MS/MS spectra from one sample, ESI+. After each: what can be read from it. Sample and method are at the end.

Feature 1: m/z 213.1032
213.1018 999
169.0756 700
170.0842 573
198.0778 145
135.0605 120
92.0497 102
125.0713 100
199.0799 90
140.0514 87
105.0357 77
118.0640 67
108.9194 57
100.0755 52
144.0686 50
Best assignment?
[M+H]+ of C13H12N2O, probably Harmine, COc1ccc2c(c1)[nH]c1c(C)nccc12. Likely class: Harmala alkaloids. Estimated probability 0.83. tR 22.1 min.
Ranked candidates for C13H12N2O [M+H]+: Harmine, COc1ccc2c(c1)[nH]c1c(C)nccc12, p=83% | other, p=17%

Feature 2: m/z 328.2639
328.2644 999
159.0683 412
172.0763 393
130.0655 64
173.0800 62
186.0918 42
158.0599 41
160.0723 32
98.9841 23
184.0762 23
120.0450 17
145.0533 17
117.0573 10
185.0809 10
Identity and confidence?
Tentatively 2-Tridecyl-1H-quinolin-4-one, CCCCCCCCCCCCCc1cc(=O)c2ccccc2[nH]1 or a related isomer (C22H33NO, [M+H]+). Likely class: Quinolines and derivatives. Estimated probability 0.67. tR 22.1 min.
Ranked candidates for C22H33NO [M+H]+: 2-Tridecyl-1H-quinolin-4-one, CCCCCCCCCCCCCc1cc(=O)c2ccccc2[nH]1, p=67% | other, p=33%

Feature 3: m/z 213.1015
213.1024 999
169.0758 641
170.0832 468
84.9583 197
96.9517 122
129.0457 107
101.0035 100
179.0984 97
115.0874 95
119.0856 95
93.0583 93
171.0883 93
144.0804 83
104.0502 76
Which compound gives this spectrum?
Tentative composition C13H13N2O+. Estimated probability 0.51. tR 22.0 min.
Ranked candidates for C13H12N2O [M+H]+: Harmine, COc1ccc2c(c1)[nH]c1c(C)nccc12, p=30% | other, p=70%

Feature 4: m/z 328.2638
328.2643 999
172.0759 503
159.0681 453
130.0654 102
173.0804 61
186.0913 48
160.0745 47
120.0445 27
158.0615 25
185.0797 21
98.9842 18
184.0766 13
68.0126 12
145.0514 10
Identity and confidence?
Tentatively 2-Tridecyl-1H-quinolin-4-one, CCCCCCCCCCCCCc1cc(=O)c2ccccc2[nH]1 or a related isomer (C22H33NO, [M+H]+). Likely class: Quinolines and derivatives. Estimated probability 0.67. tR 22.2 min.
Ranked candidates for C22H33NO [M+H]+: 2-Tridecyl-1H-quinolin-4-one, CCCCCCCCCCCCCc1cc(=O)c2ccccc2[nH]1, p=67% | other, p=33%

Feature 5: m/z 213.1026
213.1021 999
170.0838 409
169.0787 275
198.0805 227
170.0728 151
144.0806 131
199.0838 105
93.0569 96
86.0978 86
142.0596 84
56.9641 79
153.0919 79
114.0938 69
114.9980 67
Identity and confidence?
Tentatively Harmine, COc1ccc2c(c1)[nH]c1c(C)nccc12 or a related isomer (C13H12N2O, [M+H]+). tR 22.0 min.

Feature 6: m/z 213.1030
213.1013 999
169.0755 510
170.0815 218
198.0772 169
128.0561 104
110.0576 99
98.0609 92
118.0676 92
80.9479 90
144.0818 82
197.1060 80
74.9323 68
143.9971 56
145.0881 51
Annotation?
Composition C13H13N2O+; not identified further. This scan alone may not settle the call. tR 22.1 min.

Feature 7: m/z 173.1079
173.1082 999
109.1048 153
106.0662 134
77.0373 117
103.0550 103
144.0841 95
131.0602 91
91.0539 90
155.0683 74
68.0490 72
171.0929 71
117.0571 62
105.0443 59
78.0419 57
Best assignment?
Composition C11H13N2+; not identified further. This scan alone may not settle the call. tR 22.0 min.

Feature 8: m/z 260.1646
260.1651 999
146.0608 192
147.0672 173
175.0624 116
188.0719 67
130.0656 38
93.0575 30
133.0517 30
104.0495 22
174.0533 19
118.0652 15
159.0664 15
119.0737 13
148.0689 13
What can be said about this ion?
[M+H]+ of C16H21NO2; best candidate, uncertain: 2-heptyl-3-hydroxy-4(1H)-Quinolone, CCCCCCCc1nc2ccccc2c(O)c1O. Likely class: Quinolines and derivatives. Estimated probability 0.70. tR 22.0 min.
Ranked candidates for C16H21NO2 [M+H]+: 2-heptyl-3-hydroxy-4(1H)-Quinolone, CCCCCCCc1nc2ccccc2c(O)c1O, p=70% | other, p=30%

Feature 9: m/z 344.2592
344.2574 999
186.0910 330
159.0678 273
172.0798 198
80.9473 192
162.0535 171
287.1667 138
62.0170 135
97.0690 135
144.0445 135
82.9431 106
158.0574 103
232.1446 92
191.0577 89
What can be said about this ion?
Tentative composition C22H34NO2+. This scan alone may not settle the call. tR 22.1 min.

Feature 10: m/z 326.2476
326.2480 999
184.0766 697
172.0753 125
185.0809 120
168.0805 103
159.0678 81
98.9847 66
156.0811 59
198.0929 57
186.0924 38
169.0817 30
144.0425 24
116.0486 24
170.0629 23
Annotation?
Formula candidates: C22H32NO+, score 0.82. The first would be C22H31NO as [M+H]+. Fragments with one fitting formula: 156.0811 C11H10N+. tR 22.0 min.

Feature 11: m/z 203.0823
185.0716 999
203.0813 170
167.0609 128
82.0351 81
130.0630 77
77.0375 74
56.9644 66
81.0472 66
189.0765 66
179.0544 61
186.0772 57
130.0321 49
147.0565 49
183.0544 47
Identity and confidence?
[M+H]+ of C11H10N2O2, probably Vasicinone, O=c1c2ccccc2nc2n1CCC2O. Likely class: Diazanaphthalenes. This scan alone may not settle the call. Estimated probability 0.82. tR 22.2 min.
Ranked candidates for C11H10N2O2 [M+H]+: Vasicinone, O=c1c2ccccc2nc2n1CCC2O, p=82% | other, p=18%

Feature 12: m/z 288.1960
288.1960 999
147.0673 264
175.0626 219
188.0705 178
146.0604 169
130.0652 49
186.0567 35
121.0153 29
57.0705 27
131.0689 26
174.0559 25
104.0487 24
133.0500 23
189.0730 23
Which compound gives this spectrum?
Composition C18H26NO2+; not identified further. This scan alone may not settle the call. Estimated probability 0.96. tR 22.0 min.

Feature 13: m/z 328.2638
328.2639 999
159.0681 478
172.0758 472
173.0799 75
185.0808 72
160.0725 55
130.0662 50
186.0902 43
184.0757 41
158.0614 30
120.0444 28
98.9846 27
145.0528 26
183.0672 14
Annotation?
Tentative composition C22H34NO+. This spectrum alone may not be enough to confirm it. Estimated probability 0.66. tR 22.1 min.
Ranked candidates for C22H33NO [M+H]+: 2-Tridecyl-1H-quinolin-4-one, CCCCCCCCCCCCCc1cc(=O)c2ccccc2[nH]1, p=30% | other, p=70%

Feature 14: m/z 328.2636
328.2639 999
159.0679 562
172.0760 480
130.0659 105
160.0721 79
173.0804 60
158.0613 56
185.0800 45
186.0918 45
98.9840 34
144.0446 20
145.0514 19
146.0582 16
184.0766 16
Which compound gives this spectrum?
Tentatively 2-Tridecyl-1H-quinolin-4-one, CCCCCCCCCCCCCc1cc(=O)c2ccccc2[nH]1 or a related isomer (C22H33NO, [M+H]+). Likely class: Quinolines and derivatives. Estimated probability 0.67. tR 22.1 min.
Ranked candidates for C22H33NO [M+H]+: 2-Tridecyl-1H-quinolin-4-one, CCCCCCCCCCCCCc1cc(=O)c2ccccc2[nH]1, p=67% | other, p=33%

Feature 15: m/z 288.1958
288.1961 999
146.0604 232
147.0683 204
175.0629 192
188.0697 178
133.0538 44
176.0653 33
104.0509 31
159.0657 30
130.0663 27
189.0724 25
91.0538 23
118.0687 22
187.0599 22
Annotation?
Composition C18H26NO2+; not identified further. This scan alone may not settle the call. Estimated probability 0.93. tR 22.2 min.

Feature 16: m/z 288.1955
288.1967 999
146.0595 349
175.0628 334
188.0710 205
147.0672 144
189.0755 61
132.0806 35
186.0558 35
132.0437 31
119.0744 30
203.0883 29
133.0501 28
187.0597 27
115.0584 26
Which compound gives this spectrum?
Composition C18H26NO2+; not identified further. This scan alone may not settle the call. Estimated probability 0.96. tR 22.0 min.

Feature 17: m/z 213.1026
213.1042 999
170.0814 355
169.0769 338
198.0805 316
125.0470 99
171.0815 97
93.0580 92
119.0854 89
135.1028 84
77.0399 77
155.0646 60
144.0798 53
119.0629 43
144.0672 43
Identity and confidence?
Fragments with one fitting formula: 169.0769 C11H9N2+, 119.0854 C9H11+. tR 22.0 min.

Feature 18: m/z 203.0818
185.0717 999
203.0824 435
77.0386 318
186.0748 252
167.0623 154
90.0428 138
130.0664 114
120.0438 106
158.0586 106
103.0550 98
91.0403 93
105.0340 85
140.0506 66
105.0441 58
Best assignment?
[M+H]+ of C11H10N2O2; probably Vasicinone, O=c1c2ccccc2nc2n1CCC2O or a near isomer. Likely class: Diazanaphthalenes. Estimated probability 0.82. tR 22.2 min.
Ranked candidates for C11H10N2O2 [M+H]+: Vasicinone, O=c1c2ccccc2nc2n1CCC2O, p=42% | other, p=58%

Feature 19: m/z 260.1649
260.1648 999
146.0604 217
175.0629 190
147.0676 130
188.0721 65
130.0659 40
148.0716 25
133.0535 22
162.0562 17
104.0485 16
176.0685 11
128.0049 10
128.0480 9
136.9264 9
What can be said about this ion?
[M+H]+ of C16H21NO2; best candidate, uncertain: 2-heptyl-3-hydroxy-4(1H)-Quinolone, CCCCCCCc1nc2ccccc2c(O)c1O. This scan alone may not settle the call. Estimated probability 0.52. tR 22.0 min.
Ranked candidates for C16H21NO2 [M+H]+: 2-heptyl-3-hydroxy-4(1H)-Quinolone, CCCCCCCc1nc2ccccc2c(O)c1O, p=52% | other, p=48%

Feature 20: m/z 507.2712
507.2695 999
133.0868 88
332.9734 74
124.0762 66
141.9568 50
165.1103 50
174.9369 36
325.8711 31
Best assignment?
Composition C29H40NaO6+; not identified further. This ion alone may not settle the call. tR 22.2 min.

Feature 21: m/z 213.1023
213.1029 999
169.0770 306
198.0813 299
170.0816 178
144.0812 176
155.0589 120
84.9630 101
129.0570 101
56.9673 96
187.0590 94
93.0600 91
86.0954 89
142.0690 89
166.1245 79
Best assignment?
Likely formula C13H12N2O ([M+H]+, ion C13H13N2O+). tR 22.1 min.

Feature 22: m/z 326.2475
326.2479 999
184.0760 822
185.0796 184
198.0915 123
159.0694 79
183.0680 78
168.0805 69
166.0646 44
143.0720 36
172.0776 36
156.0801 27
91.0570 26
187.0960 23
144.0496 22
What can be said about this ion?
Formula candidates: C22H32NO+, score 0.78. The first would be C22H31NO as [M+H]+. tR 22.0 min.

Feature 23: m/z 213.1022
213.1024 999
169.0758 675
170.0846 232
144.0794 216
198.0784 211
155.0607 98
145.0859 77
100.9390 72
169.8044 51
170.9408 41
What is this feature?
[M+H]+ of C13H12N2O, probably Harmine, COc1ccc2c(c1)[nH]c1c(C)nccc12. Likely class: Harmala alkaloids. Estimated probability 0.86. tR 22.0 min.
Ranked candidates for C13H12N2O [M+H]+: Harmine, COc1ccc2c(c1)[nH]c1c(C)nccc12, p=86% | other, p=14%

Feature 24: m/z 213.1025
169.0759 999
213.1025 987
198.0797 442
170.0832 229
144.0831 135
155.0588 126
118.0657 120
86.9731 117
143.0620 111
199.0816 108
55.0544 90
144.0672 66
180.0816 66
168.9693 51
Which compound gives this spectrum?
Tentatively Harmine, COc1ccc2c(c1)[nH]c1c(C)nccc12 or a related isomer (C13H12N2O, [M+H]+). This scan alone may not settle the call. Estimated probability 0.59. tR 22.2 min.
Ranked candidates for C13H12N2O [M+H]+: Harmine, COc1ccc2c(c1)[nH]c1c(C)nccc12, p=39% | 6-Methoxyharman, COc1ccc2[nH]c3c(C)nccc3c2c1, p=8% | other, p=53%

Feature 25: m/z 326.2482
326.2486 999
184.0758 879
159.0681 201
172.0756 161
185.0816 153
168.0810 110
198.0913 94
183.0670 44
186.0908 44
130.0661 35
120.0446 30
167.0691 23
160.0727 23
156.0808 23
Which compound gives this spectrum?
Formula candidates: C22H32NO+, score 0.73. The first would be C22H31NO as [M+H]+. tR 22.1 min.

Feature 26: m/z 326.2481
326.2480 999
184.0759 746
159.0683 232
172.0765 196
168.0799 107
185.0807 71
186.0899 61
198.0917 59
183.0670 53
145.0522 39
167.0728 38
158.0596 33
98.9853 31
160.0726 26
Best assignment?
Formula candidates: C22H32NO+, score 0.85. The first would be C22H31NO as [M+H]+. tR 22.1 min.

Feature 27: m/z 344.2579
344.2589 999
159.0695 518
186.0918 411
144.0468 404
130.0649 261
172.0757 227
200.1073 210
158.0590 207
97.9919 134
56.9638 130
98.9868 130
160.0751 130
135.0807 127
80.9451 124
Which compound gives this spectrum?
Tentative composition C22H34NO2+. tR 22.1 min.

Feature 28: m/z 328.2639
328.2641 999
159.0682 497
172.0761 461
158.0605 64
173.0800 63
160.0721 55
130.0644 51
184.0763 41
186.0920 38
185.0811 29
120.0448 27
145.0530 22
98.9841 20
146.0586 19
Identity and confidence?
Tentatively 2-Tridecyl-1H-quinolin-4-one, CCCCCCCCCCCCCc1cc(=O)c2ccccc2[nH]1 or a related isomer (C22H33NO, [M+H]+). Likely class: Quinolines and derivatives. Estimated probability 0.67. tR 22.1 min.
Ranked candidates for C22H33NO [M+H]+: 2-Tridecyl-1H-quinolin-4-one, CCCCCCCCCCCCCc1cc(=O)c2ccccc2[nH]1, p=67% | other, p=33%

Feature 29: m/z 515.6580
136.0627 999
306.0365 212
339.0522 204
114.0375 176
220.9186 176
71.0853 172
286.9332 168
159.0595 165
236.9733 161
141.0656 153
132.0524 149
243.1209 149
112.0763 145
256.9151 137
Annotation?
Fragments with one fitting formula: 141.0656 C6H9N2O2+, 112.0763 C6H10NO+, 71.0853 C5H11+. tR 22.0 min.

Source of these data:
Organism or sample type: Pseudomonas aeruginosa
Mass spectrometer: timsTOF Pro
Preparation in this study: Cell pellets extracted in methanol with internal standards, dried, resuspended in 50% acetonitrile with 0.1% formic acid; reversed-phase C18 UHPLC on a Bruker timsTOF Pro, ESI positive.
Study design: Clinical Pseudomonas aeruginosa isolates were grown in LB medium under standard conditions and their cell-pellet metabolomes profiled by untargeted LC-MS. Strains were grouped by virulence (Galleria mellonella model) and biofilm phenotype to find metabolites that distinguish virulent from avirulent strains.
Material: bacterial cell pellet
Medium: LB medium
Method: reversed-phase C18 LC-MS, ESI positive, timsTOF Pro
Time: grown to OD600 about 2
Extract: methanol
Strain: isolate MHH17704
Project: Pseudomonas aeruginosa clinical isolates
